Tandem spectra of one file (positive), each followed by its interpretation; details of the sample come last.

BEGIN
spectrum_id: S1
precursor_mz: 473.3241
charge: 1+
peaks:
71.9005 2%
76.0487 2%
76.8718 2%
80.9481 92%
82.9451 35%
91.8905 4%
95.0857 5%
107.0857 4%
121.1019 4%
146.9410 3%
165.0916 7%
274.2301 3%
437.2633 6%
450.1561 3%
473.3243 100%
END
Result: Ion formula probably C27H46NaO5+. This ion alone may not settle the call. Much of the strong signal is not assigned to this ion. RT 301 s.

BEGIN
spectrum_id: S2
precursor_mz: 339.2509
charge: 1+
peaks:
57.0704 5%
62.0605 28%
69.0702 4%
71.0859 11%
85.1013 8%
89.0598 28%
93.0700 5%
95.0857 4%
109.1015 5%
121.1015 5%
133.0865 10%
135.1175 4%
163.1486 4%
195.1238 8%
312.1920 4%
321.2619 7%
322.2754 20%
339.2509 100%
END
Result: Ion formula probably C18H36NaO4+. This scan alone may not settle the call. RT 302 s.
Peak formulas, by exact mass: 57.0704 C4H9+ | 69.0702 C5H9+ | 71.0859 C5H11+ | 85.1013 C6H13+ | 93.0700 C7H9+ | 95.0857 C7H11+ | 109.1015 C8H13+ | 121.1015 C9H13+ | 135.1175 C10H15+ | 163.1486 C12H19+ | 339.2509 C18H36NaO4+ precursor

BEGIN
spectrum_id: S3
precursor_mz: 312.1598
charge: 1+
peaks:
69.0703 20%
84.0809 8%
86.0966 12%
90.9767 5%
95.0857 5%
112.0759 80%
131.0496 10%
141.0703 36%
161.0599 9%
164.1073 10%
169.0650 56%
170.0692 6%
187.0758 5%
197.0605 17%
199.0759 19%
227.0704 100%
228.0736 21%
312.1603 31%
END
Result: [M+H]+ of C19H21NO3, probably Piperettine, O=C(C=CC=CC=Cc1ccc2c(c1)OCO2)N1CCCCC1. Likely class: Benzodioxoles. RT 303 s.
Peak formulas, by exact mass: 69.0703 C5H9+ | 84.0809 C5H10N+ tetrahydropyridinium (piperidine type) | 86.0966 C5H12N+ (piece *N1CCCCC1) | 95.0857 C7H11+ | 112.0759 C6H10NO+ (piece *C(=O)N1CCCCC1) | 131.0496 C9H7O+ | 141.0703 C11H9+ | 161.0599 C10H9O2+ | 164.1073 C10H14NO+ (piece *C=CC=CC(=O)N1CCCCC1) | 169.0650 C12H9O+ | 187.0758 C12H11O2+ | 197.0605 C13H9O2+ | 199.0759 C13H11O2+ (piece *C=CC=CC=Cc1ccc2c(c1)OCO2) | 227.0704 C14H11O3+ (piece *C(=O)C=CC=CC=Cc1ccc2c(c1)OCO2) | 312.1603 C19H22NO3+ precursor
Candidates for C19H21NO3 [M+H]+, with the chance of each: 71% Piperettine, O=C(C=CC=CC=Cc1ccc2c(c1)OCO2)N1CCCCC1 | 29% other

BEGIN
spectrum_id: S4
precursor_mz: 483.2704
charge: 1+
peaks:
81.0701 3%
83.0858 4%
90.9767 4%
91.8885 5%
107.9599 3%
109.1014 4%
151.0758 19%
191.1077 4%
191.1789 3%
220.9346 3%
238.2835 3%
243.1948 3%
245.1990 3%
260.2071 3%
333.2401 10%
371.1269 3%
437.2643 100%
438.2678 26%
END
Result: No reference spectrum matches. Candidate ion formulas, none certain: C24H39N2O8+, score 0.85. Top candidate: [M+H]+ of C24H38N2O8. Under C24H39N2O8+: fragments: 437.2643 C23H37N2O6+, 333.2401 C16H33N2O5+, 191.1077 C12H15O2+, 151.0758 C9H11O2+, 109.1014 C8H13+. Losses from the precursor: CH2O2 to 437.2643. RT 303 s.

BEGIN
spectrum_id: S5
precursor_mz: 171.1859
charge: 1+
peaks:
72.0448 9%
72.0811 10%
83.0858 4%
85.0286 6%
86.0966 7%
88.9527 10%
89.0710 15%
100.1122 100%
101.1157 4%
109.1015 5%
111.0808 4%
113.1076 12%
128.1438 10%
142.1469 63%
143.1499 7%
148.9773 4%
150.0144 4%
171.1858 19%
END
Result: Ion C10H23N2+, likely [M+H]+ of C10H22N2; structure open. RT 304 s.
Peak formulas, by exact mass: 72.0811 C4H10N+ loss of C6H13N | 83.0858 C6H11+ loss of C4H12N2 | 86.0966 C5H12N+ loss of C5H11N | 100.1122 C6H14N+ loss of C4H9N | 113.1076 C6H13N2+ loss of C4H10 | 128.1438 C8H18N+ loss of C2H5N | 171.1858 C10H23N2+ precursor
Candidates for C10H22N2 [M+H]+, with the chance of each: 17% N,N,N',N'-tetraethylethene-1,2-diamine, CCN(C=CN(CC)CC)CC | 83% other

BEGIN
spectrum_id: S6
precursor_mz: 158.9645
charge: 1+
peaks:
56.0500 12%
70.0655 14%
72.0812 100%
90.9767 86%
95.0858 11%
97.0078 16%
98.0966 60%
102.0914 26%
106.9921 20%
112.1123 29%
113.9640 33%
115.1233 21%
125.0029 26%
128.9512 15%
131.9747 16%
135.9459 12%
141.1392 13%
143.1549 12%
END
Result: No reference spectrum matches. Formula: undetermined. RT 306 s.

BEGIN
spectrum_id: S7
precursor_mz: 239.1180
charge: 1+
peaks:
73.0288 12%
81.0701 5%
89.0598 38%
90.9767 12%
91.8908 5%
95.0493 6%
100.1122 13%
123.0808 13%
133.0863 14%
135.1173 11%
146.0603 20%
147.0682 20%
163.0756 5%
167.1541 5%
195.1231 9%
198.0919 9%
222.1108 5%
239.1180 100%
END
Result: Ion formula probably C15H15N2O+. This scan alone may not settle the call. RT 307 s.

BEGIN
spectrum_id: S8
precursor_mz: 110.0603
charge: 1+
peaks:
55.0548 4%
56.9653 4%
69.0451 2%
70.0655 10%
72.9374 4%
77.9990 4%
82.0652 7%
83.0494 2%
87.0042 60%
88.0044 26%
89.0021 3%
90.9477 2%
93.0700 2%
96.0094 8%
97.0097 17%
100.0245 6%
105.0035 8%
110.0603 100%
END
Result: Ion formula C6H8NO+; adduct and structure open. This ion alone may not settle the call. RT 308 s.

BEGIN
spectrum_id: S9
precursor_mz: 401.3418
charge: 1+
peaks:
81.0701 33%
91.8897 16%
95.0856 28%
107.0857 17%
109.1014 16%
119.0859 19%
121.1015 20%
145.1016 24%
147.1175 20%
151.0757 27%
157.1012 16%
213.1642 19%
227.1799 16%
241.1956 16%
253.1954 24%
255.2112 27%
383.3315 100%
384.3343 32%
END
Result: [M+H-2H2O]+ of C27H48O4; probably 5beta-cholestane-3alpha,7alpha,12alpha,26-tetrol, CC(CO)CCCC(C)C1CCC2C3C(O)CC4CC(O)CCC4(C)C3CC(O)C12C or a near isomer. Likely class: Steroids and steroid derivatives. RT 308 s.
Peak formulas, by exact mass: 81.0701 C6H9+ | 95.0856 C7H11+ | 107.0857 C8H11+ | 109.1014 C8H13+ | 119.0859 C9H11+ | 121.1015 C9H13+ | 145.1016 C11H13+ | 147.1175 C11H15+ | 151.0757 C9H11O2+ | 157.1012 C12H13+ | 213.1642 C16H21+ | 227.1799 C17H23+ | 241.1956 C18H25+ | 255.2112 C19H27+ | 383.3315 C27H43O+ loss of H2O
Candidates for C27H48O4 [M+H-2H2O]+, with the chance of each: 24% 5beta-cholestane-3alpha,7alpha,12alpha,26-tetrol, CC(CO)CCCC(C)C1CCC2C3C(O)CC4CC(O)CCC4(C)C3CC(O)C12C | 76% other

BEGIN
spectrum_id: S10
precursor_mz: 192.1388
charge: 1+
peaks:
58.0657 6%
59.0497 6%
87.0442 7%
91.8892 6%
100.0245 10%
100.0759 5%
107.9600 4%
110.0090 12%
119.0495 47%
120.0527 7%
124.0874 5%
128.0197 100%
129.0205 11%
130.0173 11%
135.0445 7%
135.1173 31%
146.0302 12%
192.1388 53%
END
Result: Ion formula probably C12H18NO+. Much of the strong signal is not assigned to this ion. RT 310 s.

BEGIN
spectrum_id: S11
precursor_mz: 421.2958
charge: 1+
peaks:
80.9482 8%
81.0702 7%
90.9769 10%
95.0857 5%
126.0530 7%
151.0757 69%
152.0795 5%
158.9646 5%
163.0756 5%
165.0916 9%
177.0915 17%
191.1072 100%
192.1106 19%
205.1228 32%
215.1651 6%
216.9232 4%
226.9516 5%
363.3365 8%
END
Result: Ion formula probably C25H41O5+. RT 310 s.
Peak formulas, by exact mass: 81.0702 C6H9+ | 95.0857 C7H11+ | 151.0757 C9H11O2+ | 163.0756 C10H11O2+ | 165.0916 C10H13O2+ | 177.0915 C11H13O2+ | 191.1072 C12H15O2+ | 205.1228 C13H17O2+ | 215.1651 C12H23O3+

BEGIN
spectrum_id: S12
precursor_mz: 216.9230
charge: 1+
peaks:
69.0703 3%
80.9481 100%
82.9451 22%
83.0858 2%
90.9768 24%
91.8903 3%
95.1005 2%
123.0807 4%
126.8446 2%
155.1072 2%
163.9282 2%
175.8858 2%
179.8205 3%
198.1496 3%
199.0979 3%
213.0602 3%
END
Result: Probably not a sample metabolite as such: salt cluster ion, C2O2ClF3Na3+. RT 312 s.

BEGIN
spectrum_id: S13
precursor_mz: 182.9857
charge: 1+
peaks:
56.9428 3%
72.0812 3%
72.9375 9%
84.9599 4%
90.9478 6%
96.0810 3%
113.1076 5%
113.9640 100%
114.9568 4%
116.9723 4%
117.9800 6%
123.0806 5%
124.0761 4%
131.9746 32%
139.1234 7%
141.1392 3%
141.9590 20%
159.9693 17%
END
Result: Likely inorganic or metal-containing ion. RT 312 s.

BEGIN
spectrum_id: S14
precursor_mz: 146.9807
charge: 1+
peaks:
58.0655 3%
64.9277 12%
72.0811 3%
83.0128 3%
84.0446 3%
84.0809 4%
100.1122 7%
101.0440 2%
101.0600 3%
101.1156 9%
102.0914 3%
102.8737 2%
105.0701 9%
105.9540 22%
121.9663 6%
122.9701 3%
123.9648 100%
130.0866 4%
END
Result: Likely inorganic or metal-containing ion. RT 313 s.

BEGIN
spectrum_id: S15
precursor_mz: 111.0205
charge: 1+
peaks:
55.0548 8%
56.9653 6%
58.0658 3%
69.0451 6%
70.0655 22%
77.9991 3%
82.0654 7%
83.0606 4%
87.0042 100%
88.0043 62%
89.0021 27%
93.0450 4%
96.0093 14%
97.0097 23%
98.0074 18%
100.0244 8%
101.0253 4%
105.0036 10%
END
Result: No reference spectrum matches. Formula: undetermined. RT 314 s.

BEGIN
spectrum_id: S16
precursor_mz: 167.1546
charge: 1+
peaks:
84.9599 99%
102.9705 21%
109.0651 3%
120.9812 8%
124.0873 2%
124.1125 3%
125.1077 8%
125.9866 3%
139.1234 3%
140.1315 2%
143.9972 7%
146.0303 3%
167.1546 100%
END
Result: Ion formula probably C10H19N2+. The call may need more than this one scan. Much of the strong signal is not assigned to this ion. RT 315 s.

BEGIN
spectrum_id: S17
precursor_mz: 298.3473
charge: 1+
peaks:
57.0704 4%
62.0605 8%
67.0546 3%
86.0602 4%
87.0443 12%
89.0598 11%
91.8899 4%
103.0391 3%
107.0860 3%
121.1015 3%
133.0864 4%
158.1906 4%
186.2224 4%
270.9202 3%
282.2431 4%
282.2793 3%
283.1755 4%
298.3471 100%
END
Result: Ion formula probably C20H44N+. RT 315 s.

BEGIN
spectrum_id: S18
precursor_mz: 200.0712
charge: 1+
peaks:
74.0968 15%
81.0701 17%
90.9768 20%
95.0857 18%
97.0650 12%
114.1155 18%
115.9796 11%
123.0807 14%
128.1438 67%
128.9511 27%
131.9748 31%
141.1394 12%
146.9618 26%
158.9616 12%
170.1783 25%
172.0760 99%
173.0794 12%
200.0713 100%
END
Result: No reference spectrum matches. Formula: undetermined. Losses from the precursor: CO to 172.0760. Small ions: 123.0807 C8H11O+. RT 315 s.

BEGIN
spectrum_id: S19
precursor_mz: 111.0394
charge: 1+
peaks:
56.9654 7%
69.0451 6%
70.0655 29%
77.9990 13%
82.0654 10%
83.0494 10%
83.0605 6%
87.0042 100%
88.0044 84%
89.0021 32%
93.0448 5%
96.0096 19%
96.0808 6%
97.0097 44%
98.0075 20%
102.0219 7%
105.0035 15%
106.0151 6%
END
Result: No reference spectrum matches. Formula: undetermined. RT 316 s.

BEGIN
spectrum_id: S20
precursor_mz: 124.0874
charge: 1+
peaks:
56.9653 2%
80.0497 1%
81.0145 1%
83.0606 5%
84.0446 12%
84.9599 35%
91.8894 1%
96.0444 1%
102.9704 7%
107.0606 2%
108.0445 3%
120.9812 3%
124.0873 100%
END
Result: Ion formula probably C6H10N3+. The call may need more than this one scan. RT 317 s.

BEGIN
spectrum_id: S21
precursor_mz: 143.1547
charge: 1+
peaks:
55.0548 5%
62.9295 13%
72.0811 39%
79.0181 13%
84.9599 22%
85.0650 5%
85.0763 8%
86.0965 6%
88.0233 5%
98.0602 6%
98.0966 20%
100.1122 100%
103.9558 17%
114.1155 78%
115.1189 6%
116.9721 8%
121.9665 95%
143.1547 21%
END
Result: Ion C8H19N2+, likely [M+H]+ of C8H18N2; structure open. RT 320 s.
Peak formulas, by exact mass: 55.0548 C4H7+ loss of C4H12N2 | 72.0811 C4H10N+ loss of C4H9N | 85.0763 C4H9N2+ loss of C4H10 | 86.0965 C5H12N+ loss of C3H7N | 98.0966 C6H12N+ loss of C2H7N | 100.1122 C6H14N+ loss of C2H5N | 143.1547 C8H19N2+ precursor

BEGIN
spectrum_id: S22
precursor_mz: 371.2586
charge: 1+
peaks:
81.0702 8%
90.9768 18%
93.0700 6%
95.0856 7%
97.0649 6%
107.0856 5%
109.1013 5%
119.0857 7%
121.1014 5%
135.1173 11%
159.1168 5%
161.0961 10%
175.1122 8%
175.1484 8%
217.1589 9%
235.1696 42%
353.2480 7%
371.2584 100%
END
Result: [M+H]+ of C24H34O3; best candidate, uncertain: 3-oxochola-4,6-dien-24-oate, CC(CCC(=O)O)C1CCC2C3C=CC4=CC(=O)CCC4(C)C3CCC12C. RT 321 s.
Peak formulas, by exact mass: 81.0702 C6H9+ | 93.0700 C7H9+ | 95.0856 C7H11+ | 97.0649 C6H9O+ | 107.0856 C8H11+ | 109.1013 C8H13+ | 119.0857 C9H11+ | 121.1014 C9H13+ | 135.1173 C10H15+ | 159.1168 C12H15+ | 161.0961 C11H13O+ | 175.1122 C12H15O+ | 175.1484 C13H19+ | 217.1589 C15H21O+ | 235.1696 C15H23O2+ | 353.2480 C24H33O2+ loss of H2O | 371.2584 C24H35O3+ precursor
Candidates for C24H34O3 [M+H]+, with the chance of each: 53% 3-oxochola-4,6-dien-24-oate, CC(CCC(=O)O)C1CCC2C3C=CC4=CC(=O)CCC4(C)C3CCC12C | 10% C=CCC1CC2=CC(=O)CCC2(C)C2CCC3(C)C(CC(=O)O)CCC3C12 | 7% CC(CC(=O)O)C1CCC2C3C=CC4=CC(=O)CC(C)C4(C)C3CCC12C | 3% CC(CCC(=O)O)C1CCC2C3C(=O)C=C4C=CCCC4(C)C3CCC12C (in silico) | 27% other

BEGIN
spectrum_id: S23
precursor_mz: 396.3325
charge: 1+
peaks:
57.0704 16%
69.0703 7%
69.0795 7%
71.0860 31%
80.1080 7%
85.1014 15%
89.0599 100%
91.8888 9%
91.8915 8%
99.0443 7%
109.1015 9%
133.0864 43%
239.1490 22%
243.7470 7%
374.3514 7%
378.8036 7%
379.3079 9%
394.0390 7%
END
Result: Tentatively 2-[2-[2-[2-(2-decoxyethoxy)ethoxy]ethoxy]ethoxy]ethanol, CCCCCCCCCCOCCOCCOCCOCCOCCO or a related isomer (C20H42O6, [M+NH4]+). RT 323 s.
Peak formulas, by exact mass: 57.0704 C4H9+ | 69.0703 C5H9+ | 71.0860 C5H11+ | 85.1014 C6H13+ | 89.0599 C4H9O2+ | 99.0443 C5H7O2+ | 109.1015 C8H13+ | 133.0864 C6H13O3+ | 239.1490 C10H23O6+
Candidates for C20H42O6 [M+NH4]+, with the chance of each: 62% 2-[2-[2-[2-(2-decoxyethoxy)ethoxy]ethoxy]ethoxy]ethanol, CCCCCCCCCCOCCOCCOCCOCCOCCO | 38% other

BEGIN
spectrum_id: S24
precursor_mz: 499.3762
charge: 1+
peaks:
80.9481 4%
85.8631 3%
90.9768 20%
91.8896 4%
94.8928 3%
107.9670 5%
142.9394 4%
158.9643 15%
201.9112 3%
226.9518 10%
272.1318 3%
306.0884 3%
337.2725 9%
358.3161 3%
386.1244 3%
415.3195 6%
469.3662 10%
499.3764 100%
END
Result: Ion formula probably C30H52NaO4+. This scan alone may not settle the call. RT 323 s.

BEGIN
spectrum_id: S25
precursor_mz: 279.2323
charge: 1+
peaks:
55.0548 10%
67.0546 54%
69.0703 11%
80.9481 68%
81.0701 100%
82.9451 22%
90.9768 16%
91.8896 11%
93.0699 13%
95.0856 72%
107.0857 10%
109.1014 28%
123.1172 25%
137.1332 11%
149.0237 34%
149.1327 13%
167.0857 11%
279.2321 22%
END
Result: Tentatively the lipid FA 18:2;O (C18H32O3, [M+H-H2O]+). RT 324 s.
Peak formulas, by exact mass: 55.0548 C4H7+ | 67.0546 C5H7+ | 69.0703 C5H9+ | 81.0701 C6H9+ | 93.0699 C7H9+ | 95.0856 C7H11+ | 107.0857 C8H11+ | 109.1014 C8H13+ | 123.1172 C9H15+ | 137.1332 C10H17+ | 149.1327 C11H17+ | 279.2321 C18H31O2+ precursor

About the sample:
Source: Homo sapiens
Instrument: Q Exactive
Preparation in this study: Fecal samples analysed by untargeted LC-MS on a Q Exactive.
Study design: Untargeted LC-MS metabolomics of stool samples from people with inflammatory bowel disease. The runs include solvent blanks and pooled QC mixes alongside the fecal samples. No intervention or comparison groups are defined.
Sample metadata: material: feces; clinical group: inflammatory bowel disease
Title: IBD Stool Samples Metabolomics
Repository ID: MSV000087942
